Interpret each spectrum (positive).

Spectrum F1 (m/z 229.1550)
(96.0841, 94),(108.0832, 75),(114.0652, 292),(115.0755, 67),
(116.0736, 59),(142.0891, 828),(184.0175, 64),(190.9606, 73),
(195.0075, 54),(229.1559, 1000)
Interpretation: Composition C11H21N2O3+; not identified further. A better scan would help confirm this. Much of the strong signal is not assigned to this ion. tR 20 s.

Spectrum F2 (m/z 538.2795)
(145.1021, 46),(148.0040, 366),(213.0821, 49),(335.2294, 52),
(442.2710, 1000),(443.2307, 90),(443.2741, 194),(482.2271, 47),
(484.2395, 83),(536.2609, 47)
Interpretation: Best ion formula, uncertain: C26H45NNaO7S+. Likely class: Steroids and steroid derivatives. tR 208 s.
Peak assignments: m/z 145.1021 C11H13+

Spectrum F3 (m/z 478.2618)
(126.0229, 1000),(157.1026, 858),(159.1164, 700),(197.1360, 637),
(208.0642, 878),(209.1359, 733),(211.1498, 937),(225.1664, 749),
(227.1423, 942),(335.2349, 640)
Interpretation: Best ion formula, uncertain: C26H40NO5S+. May be an in-source fragment. tR 230 s.
Peak assignments: m/z 126.0229 C2H8NO3S+; m/z 159.1164 C12H15+; m/z 197.1360 C12H21S+; m/z 208.0642 C7H14NO4S+; m/z 209.1359 C13H21S+; m/z 211.1498 C16H19+; m/z 225.1664 C14H25S+; m/z 227.1423 C16H19O+

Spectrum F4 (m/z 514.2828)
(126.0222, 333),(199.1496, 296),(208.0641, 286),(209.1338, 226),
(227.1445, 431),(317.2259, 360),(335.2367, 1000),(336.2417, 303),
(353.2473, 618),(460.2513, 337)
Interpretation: [M+H]+ of C26H43NO7S; best candidate, uncertain: 7-oxo-taurodeoxycholate, CC(CCC(=O)NCCS(=O)(=O)O)C1CCC2C3C(=O)CC4CC(O)CCC4(C)C3CC(O)C12C. Likely class: Steroids and steroid derivatives. tR 242 s.
Peak assignments: m/z 126.0222 C2H8NO3S+; m/z 199.1496 C15H19+; m/z 208.0641 C7H14NO4S+; m/z 209.1338 C16H17+; m/z 227.1445 C16H19O+; m/z 317.2259 C24H29+; m/z 335.2367 C24H31O+; m/z 353.2473 C24H33O2+; m/z 460.2513 C26H38NO4S+
Candidates for C26H43NO7S [M+H]+, with the chance of each: 7-oxo-taurodeoxycholate, CC(CCC(=O)NCCS(=O)(=O)O)C1CCC2C3C(=O)CC4CC(O)CCC4(C)C3CC(O)C12C (0.69); none of these (0.31)

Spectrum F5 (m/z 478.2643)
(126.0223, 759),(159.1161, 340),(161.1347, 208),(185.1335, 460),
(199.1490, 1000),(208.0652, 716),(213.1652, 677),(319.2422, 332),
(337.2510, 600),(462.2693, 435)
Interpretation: [M+H-2H2O]+ of C26H43NO7S; a weak lead is CC(CCC(=O)NCCS(=O)(=O)O)C1CCC2C3C(O)CC4CC(=O)CCC4(C)C3CC(O)C12C or something close to it. tR 249 s.
Peak assignments: m/z 126.0223 C2H8NO3S+; m/z 159.1161 C12H15+; m/z 185.1335 C14H17+; m/z 199.1490 C15H19+; m/z 208.0652 C7H14NO4S+; m/z 213.1652 C16H21+; m/z 319.2422 C24H31+; m/z 337.2510 C24H33O+

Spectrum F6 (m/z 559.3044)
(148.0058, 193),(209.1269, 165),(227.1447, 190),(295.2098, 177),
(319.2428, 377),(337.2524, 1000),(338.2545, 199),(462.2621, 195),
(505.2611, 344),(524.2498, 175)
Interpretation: Likely formula C27H46N2O8S ([M+H]+, ion C27H47N2O8S+). Likely class: Steroids and steroid derivatives. A better scan would help confirm this. tR 251 s.
Peak assignments: m/z 148.0058 C4H6NO3S+; m/z 227.1447 C16H19O+; m/z 295.2098 C18H31OS+; m/z 505.2611 C23H41N2O8S+
Candidates for C27H46N2O8S [M+H]+, with the chance of each: CC(CCC(=O)NC(CS(=O)(=O)O)C(N)=O)C1CCC2C3C(O)CC4CC(O)CCC4(C)C3CC(O)C12C (in silico) (0.12); none of these (0.88)

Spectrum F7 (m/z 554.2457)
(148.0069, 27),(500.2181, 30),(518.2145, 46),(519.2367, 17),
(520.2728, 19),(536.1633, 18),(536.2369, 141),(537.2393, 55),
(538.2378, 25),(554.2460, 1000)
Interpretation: Losses from the precursor: H2O to 536.2369, 3 H2O to 500.2181. No formula scored well. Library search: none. tR 260 s.

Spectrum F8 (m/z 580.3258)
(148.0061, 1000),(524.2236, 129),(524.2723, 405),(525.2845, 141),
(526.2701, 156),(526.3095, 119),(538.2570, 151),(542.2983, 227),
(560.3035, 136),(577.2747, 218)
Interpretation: Likely formula C29H51NO7S ([M+Na]+, ion C29H51NNaO7S+). tR 298 s.

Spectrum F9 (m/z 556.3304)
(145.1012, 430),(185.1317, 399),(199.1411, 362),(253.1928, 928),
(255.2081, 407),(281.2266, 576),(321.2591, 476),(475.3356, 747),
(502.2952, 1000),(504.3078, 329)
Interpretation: Likely CC(CCC(O)C(C)C(=O)NCCS(=O)(=O)O)C1CCC2C3C(O)CC4CC(O)CCC4(C)C3CC(O)C12C or a close isomer (C29H51NO8S, [M+H-H2O]+). tR 299 s.
Peak assignments: m/z 145.1012 C11H13+; m/z 185.1317 C14H17+; m/z 281.2266 C21H29+; m/z 502.2952 C26H46O7S+•
Candidates, with the chance of each: CC(CCC(O)C(C)C(=O)NCCS(=O)(=O)O)C1CCC2C3C(O)CC4CC(O)CCC4(C)C3CC(O)C12C as [M+H-H2O]+ (0.28); CC(C=CCC(C)C1CCC2C3C(O)CC4CC(O)CCC4(C)C3CC(O)C12C)C(=O)NCCS(=O)(=O)O as [M+H]+ (in silico) (0.03); none of these (0.69)

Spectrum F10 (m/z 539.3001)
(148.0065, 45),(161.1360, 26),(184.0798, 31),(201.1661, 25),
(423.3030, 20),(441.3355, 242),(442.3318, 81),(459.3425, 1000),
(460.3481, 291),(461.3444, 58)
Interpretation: Likely formula C27H48O7S ([M+Na]+, ion C27H48NaO7S+). Likely class: Steroids and steroid derivatives. tR 327 s.
Peak assignments: m/z 441.3355 C27H46NaO3+; m/z 459.3425 C27H48NaO4+

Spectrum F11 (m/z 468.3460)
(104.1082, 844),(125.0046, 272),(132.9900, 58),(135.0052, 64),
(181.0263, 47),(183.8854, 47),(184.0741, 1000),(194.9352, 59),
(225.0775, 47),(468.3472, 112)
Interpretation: A weak lead: LPC O-15:0, C23H50NO6P, [M+H]+. tR 346 s.
Peak assignments: m/z 104.1082 C5H14NO+; m/z 181.0263 C5H10O5P+; m/z 184.0741 C5H15NO4P+; m/z 468.3472 precursor

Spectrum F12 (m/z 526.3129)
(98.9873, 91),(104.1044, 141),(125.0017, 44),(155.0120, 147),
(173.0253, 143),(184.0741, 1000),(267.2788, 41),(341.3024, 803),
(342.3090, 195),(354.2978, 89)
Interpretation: A weak lead: LPS 18:0, C24H48NO9P, [M+H]+. tR 389 s.

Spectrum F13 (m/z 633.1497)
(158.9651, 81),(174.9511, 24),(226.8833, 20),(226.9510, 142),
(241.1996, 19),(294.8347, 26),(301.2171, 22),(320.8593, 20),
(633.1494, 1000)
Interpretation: Reads as siloxane background ion. A better scan would help confirm this. tR 489 s.

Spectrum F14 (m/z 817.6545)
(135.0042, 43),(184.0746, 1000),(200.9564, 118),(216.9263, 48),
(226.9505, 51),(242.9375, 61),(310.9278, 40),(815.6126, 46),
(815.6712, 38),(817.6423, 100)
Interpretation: Best ion formula, uncertain: C47H91N2NaO5P+. This ion alone may not settle the call. tR 510 s.

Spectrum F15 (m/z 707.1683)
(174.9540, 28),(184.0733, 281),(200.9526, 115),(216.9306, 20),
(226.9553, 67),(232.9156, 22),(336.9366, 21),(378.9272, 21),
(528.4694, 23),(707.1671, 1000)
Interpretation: Reads as siloxane background ion. A better scan would help confirm this. tR 515 s.

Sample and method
Source given for the study: animalia
MS platform: maXis
Preparation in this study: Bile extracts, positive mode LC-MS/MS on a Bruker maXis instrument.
Material: bile
Method: positive mode LC-MS/MS, maXis
Title: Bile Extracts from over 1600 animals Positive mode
Keywords: Bile Acids, Animals, Bile Salts
MassIVE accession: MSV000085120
